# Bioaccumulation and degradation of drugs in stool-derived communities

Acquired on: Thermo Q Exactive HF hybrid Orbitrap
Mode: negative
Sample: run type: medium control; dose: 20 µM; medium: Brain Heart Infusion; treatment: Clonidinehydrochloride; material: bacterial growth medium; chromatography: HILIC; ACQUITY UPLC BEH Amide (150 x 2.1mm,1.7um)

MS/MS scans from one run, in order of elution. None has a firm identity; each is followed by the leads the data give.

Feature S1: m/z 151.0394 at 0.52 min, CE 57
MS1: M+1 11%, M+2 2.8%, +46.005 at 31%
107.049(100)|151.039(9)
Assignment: C8H7O3-; most likely C8H8O3 as [M-H]-. No structure assigned. Class: Benzene and substituted derivatives. (p = 0.87).
Structure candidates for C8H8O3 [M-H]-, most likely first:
- 0.28 4-hydroxy-3-methylbenzoic acid, Cc1cc(C(=O)O)ccc1O
- 0.06 3-Methylsalicylic acid, Cc1cccc(C(=O)O)c1O
- 0.06 2-Hydroxyphenylacetic acid, O=C(O)Cc1ccccc1O
- 0.05 6-Methylsalicylic acid, Cc1cccc(O)c1C(=O)O
- 0.05 5-Methylsalicylic acid, Cc1ccc(O)c(C(=O)O)c1
- 0.50 something else
Peak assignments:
- 151.039: precursor
- 107.049: C7H7O-

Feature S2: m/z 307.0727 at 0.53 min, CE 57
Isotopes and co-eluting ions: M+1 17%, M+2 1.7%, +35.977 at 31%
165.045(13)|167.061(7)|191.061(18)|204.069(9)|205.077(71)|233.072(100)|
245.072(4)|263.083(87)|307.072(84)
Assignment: [M-H]- of C17H12N2O4, probably Flazin, O=C(O)c1cc2c([nH]c3ccccc32)c(-c2ccc(CO)o2)n1. (p = 0.75).
Structure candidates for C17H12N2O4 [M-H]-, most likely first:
- 0.75 Flazin, O=C(O)c1cc2c([nH]c3ccccc32)c(-c2ccc(CO)o2)n1
- 0.25 something else
Peak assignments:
- 307.072: precursor
- 263.083: C16H11N2O2-
- 245.072: C16H9N2O-
- 233.072: C15H9N2O-
- 205.077: C14H9N2-
- 191.061: C13H7N2-
- 167.061: C11H7N2-

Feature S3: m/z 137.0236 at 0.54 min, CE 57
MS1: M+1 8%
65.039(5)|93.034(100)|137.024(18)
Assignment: C7H5O3-; most likely C7H6O3 as [M-H]-. No structure assigned. (p = 0.89).
Structure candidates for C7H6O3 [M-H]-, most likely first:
- 0.26 7-oxabicyclo[4.1.0]hepta-2,4-diene-2-carboxylic acid, O=C(O)C1=CC=CC2OC12
- 0.12 Salicylic acid, O=C(O)c1ccccc1O
- 0.07 4-Hydroxybenzoic acid, O=C(O)c1ccc(O)cc1
- 0.55 something else
Peak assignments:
- 137.024: precursor
- 93.034: C6H5O-
- 65.039: C5H5-

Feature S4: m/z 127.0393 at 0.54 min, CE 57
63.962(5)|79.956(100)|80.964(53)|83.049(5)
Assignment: Reads as inorganic or metal-containing ion. (p = 0.80) The spectrum may be mixed.

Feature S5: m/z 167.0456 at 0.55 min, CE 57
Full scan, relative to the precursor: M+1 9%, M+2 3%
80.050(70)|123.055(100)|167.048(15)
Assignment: C7H7N2O3-; most likely C7H8N2O3 as [M-H]-. No structure assigned. (p = 0.89).
Peak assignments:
- 123.055: C6H7N2O-
- 80.050: C5H6N-

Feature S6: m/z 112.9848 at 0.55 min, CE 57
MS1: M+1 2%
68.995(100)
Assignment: [M-H]- of C2HF3O2, probably Trifluoroacetic acid, O=C(O)C(F)(F)F. A better scan would help confirm this. (p = 0.78).
Structure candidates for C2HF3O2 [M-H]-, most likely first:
- 0.78 Trifluoroacetic acid, O=C(O)C(F)(F)F
- 0.22 something else
Peak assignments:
- 68.995: CF3-

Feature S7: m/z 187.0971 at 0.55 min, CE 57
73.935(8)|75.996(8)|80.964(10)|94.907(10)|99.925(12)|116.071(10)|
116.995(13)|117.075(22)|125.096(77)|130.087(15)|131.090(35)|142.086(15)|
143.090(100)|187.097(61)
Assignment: Ion formula C9H15O4-; adduct and structure open. Much of the strong signal is not assigned to this ion. The spectrum may be mixed.

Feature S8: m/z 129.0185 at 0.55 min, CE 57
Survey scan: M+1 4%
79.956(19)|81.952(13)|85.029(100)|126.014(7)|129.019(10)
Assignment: C5H5O4-; most likely C5H6O4 as [M-H]-. No structure assigned. (p = 0.80).
Structure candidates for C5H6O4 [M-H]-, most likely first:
- 0.11 Citraconic acid, CC(=CC(=O)O)C(=O)O
- 0.07 Itaconic acid, C=C(CC(=O)O)C(=O)O
- 0.05 2-(4-oxooxetan-2-yl)acetic acid, O=C(O)CC1CC(=O)O1
- 0.03 3-acetyloxirane-2-carboxylic acid, CC(=O)C1OC1C(=O)O
- 0.74 something else
Peak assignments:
- 129.019: precursor
- 85.029: C4H5O2-

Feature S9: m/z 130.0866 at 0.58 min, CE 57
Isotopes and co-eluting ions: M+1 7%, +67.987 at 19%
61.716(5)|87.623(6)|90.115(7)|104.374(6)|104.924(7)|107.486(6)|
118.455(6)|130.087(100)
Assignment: Ion formula probably C6H12NO2-. A better scan would help confirm this.

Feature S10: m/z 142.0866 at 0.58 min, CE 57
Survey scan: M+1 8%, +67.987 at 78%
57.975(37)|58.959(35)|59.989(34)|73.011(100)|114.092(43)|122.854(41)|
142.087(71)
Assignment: Ion formula probably C7H12NO2-. Possibly formed in the source. Much of the strong signal is not assigned to this ion.

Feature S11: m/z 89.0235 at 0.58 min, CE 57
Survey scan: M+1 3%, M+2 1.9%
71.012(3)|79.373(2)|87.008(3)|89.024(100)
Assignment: Ion formula C3H5O3-; adduct and structure open. A better scan would help confirm this.

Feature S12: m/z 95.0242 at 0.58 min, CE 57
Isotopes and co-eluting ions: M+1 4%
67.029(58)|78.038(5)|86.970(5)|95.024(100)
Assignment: Ion formula probably C4H3N2O-. A better scan would help confirm this. (p = 0.74).
Structure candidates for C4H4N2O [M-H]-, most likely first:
- 0.14 1H-pyrimidin-6-one, O=c1ccnc[nH]1
- 0.86 something else
Peak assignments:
- 95.024: precursor
- 67.029: C3H3N2-

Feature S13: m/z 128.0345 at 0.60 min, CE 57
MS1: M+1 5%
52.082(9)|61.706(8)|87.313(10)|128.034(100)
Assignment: Ion formula probably C5H6NO3-. A better scan would help confirm this.

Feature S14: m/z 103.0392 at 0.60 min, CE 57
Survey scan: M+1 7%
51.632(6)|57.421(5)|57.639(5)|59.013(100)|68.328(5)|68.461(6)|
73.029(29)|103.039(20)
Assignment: Ion formula C4H7O3-; adduct and structure open. (p = 1.00).
Peak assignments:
- 103.039: precursor
- 73.029: C3H5O2-
- 59.013: C2H3O2-

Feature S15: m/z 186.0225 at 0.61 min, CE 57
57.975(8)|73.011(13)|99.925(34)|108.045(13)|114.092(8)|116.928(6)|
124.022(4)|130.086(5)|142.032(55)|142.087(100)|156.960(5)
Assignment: Ion formula probably C7H8NO3S-. Much of the strong signal is not assigned to this ion. The spectrum may be mixed.

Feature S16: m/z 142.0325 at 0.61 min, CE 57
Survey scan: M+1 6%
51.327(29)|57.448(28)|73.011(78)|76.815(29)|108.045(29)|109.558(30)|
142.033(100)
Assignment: Ion formula probably C6H8NOS-.

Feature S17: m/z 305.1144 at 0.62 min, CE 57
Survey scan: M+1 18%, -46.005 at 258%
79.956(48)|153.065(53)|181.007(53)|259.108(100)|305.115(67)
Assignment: Ion formula C15H17N2O5-; adduct and structure open. A better scan would help confirm this. (p = 0.94).
Peak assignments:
- 305.115: precursor
- 259.108: C14H15N2O3-
- 153.065: C7H9N2O2-

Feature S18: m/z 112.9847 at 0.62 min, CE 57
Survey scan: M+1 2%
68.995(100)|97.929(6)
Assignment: [M-H]- of C2HF3O2, probably Trifluoroacetic acid, O=C(O)C(F)(F)F. Class: Carboxylic acids and derivatives. (p = 0.82).
Structure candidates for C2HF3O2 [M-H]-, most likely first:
- 0.82 Trifluoroacetic acid, O=C(O)C(F)(F)F
- 0.18 something else
Peak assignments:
- 68.995: CF3-

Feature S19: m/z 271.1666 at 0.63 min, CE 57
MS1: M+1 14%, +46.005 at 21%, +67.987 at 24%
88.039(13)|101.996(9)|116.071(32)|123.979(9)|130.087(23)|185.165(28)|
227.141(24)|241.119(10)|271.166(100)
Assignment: Ion formula probably C13H23N2O4-. A better scan would help confirm this. (p = 0.82).
Peak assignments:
- 271.166: precursor
- 241.119: C11H17N2O4-
- 185.165: C10H21N2O-
- 130.087: C6H12NO2-
- 116.071: C5H10NO2-
- 88.039: C3H6NO2-

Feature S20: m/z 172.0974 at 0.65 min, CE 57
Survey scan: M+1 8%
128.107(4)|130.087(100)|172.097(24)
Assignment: C8H14NO3-; most likely C8H15NO3 as [M-H]-. No structure assigned. (p = 0.79).
Structure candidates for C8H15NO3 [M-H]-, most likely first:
- 0.18 N-acetyl-l-leucine, CC(=O)NC(CC(C)C)C(=O)O
- 0.08 N-Acetyl-allo-isoleucine, CCC(C)C(NC(C)=O)C(=O)O
- 0.06 6-Acetamidohexanoic acid, CC(=O)NCCCCCC(=O)O
- 0.68 something else
Peak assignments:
- 172.097: precursor
- 130.087: C6H12NO2-
- 128.107: C7H14NO-

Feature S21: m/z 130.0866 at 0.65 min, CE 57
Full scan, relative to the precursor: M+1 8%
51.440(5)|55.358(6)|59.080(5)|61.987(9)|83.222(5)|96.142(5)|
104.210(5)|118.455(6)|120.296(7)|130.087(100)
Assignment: Ion formula C6H12NO2-; adduct and structure open. A better scan would help confirm this.

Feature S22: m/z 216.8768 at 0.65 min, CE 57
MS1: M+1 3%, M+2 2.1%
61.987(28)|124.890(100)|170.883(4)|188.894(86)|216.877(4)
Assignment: Reads as inorganic or metal-containing ion. (p = 0.80)

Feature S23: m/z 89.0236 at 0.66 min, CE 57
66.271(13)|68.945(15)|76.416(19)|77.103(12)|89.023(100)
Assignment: Ion formula C3H5O3-; adduct and structure open. A better scan would help confirm this.

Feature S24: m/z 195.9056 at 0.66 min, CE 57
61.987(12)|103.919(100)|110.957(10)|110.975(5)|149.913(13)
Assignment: Reads as inorganic or metal-containing ion. (p = 0.80)

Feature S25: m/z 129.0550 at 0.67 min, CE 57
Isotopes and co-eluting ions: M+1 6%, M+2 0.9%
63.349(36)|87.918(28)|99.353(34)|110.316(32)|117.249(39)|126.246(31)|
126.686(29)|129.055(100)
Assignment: Ion formula probably C6H9O3-. A better scan would help confirm this. Much of the strong signal is not assigned to this ion.

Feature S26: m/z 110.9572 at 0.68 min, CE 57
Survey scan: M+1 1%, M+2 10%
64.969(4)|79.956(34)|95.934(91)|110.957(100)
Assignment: Tentatively (sulfanylsulfonyl)methane, CS(=O)(=O)S (CH4O2S2, [M-H]-). (p = 0.53).
Structure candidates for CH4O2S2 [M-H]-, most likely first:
- 0.53 (sulfanylsulfonyl)methane, CS(=O)(=O)S
- 0.14 sulfinosulfanylmethane, CSS(=O)O
- 0.33 something else
Peak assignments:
- 110.957: precursor
- 64.969: HO2S-

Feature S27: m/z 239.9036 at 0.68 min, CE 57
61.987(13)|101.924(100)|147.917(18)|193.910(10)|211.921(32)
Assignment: Reads as inorganic or metal-containing ion. (p = 0.80)

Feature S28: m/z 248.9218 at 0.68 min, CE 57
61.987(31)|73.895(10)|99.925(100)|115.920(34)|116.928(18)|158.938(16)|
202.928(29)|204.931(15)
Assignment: Reads as inorganic or metal-containing ion. (p = 0.80)

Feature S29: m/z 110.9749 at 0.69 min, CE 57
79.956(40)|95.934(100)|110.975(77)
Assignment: Reads as inorganic or metal-containing ion. (p = 0.80) The spectrum may be mixed.
